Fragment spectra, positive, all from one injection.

{"title": "F1", "prec_mz": 322.2376, "mz_array": [150.0904, 178.1222, 179.1297, 192.1378, 262.2159, 263.2188, 290.2108, 291.2142, 322.2375], "intensity_array": [3, 3, 12, 5, 15, 3, 100, 17, 68], "assignment": ["", "", "C11H17NO+•", "C12H18NO+ (loss of C7H14O2)", "C17H28NO+ (loss of C2H4O2)", "", "C18H28NO2+ (loss of CH4O)", "", "C19H32NO3+ (precursor)"]}
Assignment: Tentatively methyl 12-(5-hydroxy-6-methyl-2-pyridinyl)dodecanoate, COC(=O)CCCCCCCCCCCc1ccc(O)c(C)n1 or a related isomer (C19H31NO3, [M+H]+). Confidence 0.50. RT 377 s.
Ranked candidates for C19H31NO3 [M+H]+: methyl 12-(5-hydroxy-6-methyl-2-pyridinyl)dodecanoate, COC(=O)CCCCCCCCCCCc1ccc(O)c(C)n1 27%; not listed 73%

{"title": "F2", "prec_mz": 335.1602, "mz_array": [145.1015, 201.1024, 202.1095, 215.1169, 217.0965, 227.1047, 229.0970, 230.1043, 231.1095, 243.1138, 259.1074, 271.1078, 275.1400, 276.1198, 303.1334, 304.1356, 318.1718, 335.1617], "intensity_array": [7, 14, 21, 10, 8, 8, 97, 55, 12, 22, 8, 17, 9, 8, 100, 18, 8, 13], "assignment": ["C11H13+ (loss of C6H10N2O5)", "C12H13N2O+ (loss of C5H10O4)", "C12H14N2O+•", "C13H15N2O+ (loss of C4H8O4)", "C12H13N2O2+ (loss of C5H10O3)", "C15H15O2+ (loss of C2H8N2O3)", "C13H13N2O2+ (loss of C4H10O3)", "C13H14N2O2+•", "", "", "C14H15N2O3+ (loss of C3H8O2)", "C15H15N2O3+ (loss of C2H8O2)", "", "", "C16H19N2O4+ (loss of CH4O)", "", "", "C17H23N2O5+ (precursor)"]}
Assignment: Ion C17H23N2O5+, likely [M+H]+ of C17H22N2O5; structure open. Confidence 0.83. RT 170 s.

{"title": "F3", "prec_mz": 485.3697, "mz_array": [209.1643, 227.1741, 242.1757, 245.0803, 253.1223, 259.2030, 267.1359, 322.2503, 340.2599, 343.0811, 345.1335, 355.2578, 356.2609, 372.2852, 373.2889, 389.1300, 467.3593, 485.3701], "intensity_array": [17, 21, 23, 11, 15, 26, 11, 13, 16, 11, 12, 32, 12, 74, 13, 14, 15, 100], "assignment": ["C12H21N2O+", "C12H23N2O2+", "C16H22N2+•", "", "C17H17O2+", "C16H25N3+•", "", "C23H32N+ (loss of C2H17N3O5)", "", "", "", "C19H35N2O4+ (loss of C6H14N2O)", "", "C19H38N3O4+ (loss of C6H11NO)", "", "", "C25H47N4O4+ (loss of H2O)", "C25H49N4O5+ (precursor)"]}
Assignment: Ion C25H49N4O5+, likely [M+H]+ of C25H48N4O5; structure open. This scan alone may not settle the call. Confidence 0.92. RT 216 s.
Ranked candidates for C25H48N4O5 [M+H]+: COC(=O)CCCCCNC(=O)CCCCCNC(=O)CCCCCNC(=O)CCCCCN (in silico) 19%; not listed 81%

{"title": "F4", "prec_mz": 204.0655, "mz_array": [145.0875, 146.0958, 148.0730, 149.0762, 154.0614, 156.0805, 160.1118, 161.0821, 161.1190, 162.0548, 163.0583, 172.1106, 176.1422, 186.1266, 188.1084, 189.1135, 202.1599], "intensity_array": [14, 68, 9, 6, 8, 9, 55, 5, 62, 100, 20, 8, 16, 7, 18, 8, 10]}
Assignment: Ion C11H10NO3+, likely [M+H]+ of C11H9NO3; structure open. Much of the strong signal is not assigned to this ion. RT 195 s.

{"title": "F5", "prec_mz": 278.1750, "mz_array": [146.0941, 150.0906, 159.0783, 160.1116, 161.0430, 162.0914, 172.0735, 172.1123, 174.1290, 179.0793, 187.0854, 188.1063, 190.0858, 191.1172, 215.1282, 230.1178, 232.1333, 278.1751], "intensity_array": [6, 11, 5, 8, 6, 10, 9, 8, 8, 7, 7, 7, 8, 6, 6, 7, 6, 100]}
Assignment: Ion C16H24NO3+, likely [M+H]+ of C16H23NO3; structure open. RT 107 s.

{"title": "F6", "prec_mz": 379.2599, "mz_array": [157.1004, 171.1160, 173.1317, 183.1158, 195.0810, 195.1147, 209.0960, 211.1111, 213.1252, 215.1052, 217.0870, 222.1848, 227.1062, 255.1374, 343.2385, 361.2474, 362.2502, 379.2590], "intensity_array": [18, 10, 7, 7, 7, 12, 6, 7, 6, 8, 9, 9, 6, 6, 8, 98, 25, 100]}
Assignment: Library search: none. Formula candidates: C24H36NaO2+ (64% of fragment height). Losses from the precursor: H2O to 361.2474. By mass alone: 173.1317 C13H17+, 171.1160 C13H15+, 157.1004 C12H13+. RT 309 s.

{"title": "F7", "prec_mz": 309.1443, "mz_array": [145.1002, 146.0599, 149.0589, 150.0907, 157.1001, 159.0794, 160.0745, 161.0945, 162.0908, 163.0755, 180.1014, 186.0902, 187.1210, 190.0841, 218.1178, 231.1119, 232.0962, 248.1254], "intensity_array": [16, 13, 12, 15, 10, 12, 19, 10, 14, 17, 16, 100, 11, 13, 19, 12, 34, 12], "assignment": ["C11H13+ (loss of C4H8N2O5)", "C9H8NO+ (loss of C6H13NO4)", "C9H9O2+ (loss of C6H12N2O3)", "C9H12NO+ (loss of C6H9NO4)", "C12H13+ (loss of C3H8N2O5)", "C11H11O+ (loss of C4H10N2O4)", "C10H10NO+ (loss of C5H11NO4)", "", "C10H12NO+ (loss of C5H9NO4)", "C10H11O2+ (loss of C5H10N2O3)", "C10H14NO2+ (loss of C5H7NO3)", "C12H12NO+ (loss of C3H9NO4)", "", "", "C13H16NO2+ (loss of C2H5NO3)", "C13H15N2O2+ (loss of C2H6O3)", "C13H14NO3+ (loss of C2H7NO2)", ""]}
Assignment: Ion formula probably C15H21N2O5+. Confidence 0.72. RT 190 s.

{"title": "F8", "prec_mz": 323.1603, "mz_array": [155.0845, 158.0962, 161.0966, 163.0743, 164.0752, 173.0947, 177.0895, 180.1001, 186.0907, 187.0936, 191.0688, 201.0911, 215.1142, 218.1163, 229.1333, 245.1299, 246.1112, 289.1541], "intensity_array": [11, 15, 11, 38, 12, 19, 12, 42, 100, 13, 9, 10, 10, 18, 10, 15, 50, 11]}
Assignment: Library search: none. No confident formula. By mass alone: 158.0962 C11H12N+, 155.0845 C12H11+. RT 211 s.

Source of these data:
Sample origin: Synechococcus sp.
Instrument: maXis
Method: positive mode, MS2, maXis
Material: seawater DOM plus 45 ug algae extract (high algae proportion)
Extract: PPL solid phase extract in 50% methanol
Title: DOM LCMS Interlab Ring Trial - Lab 10
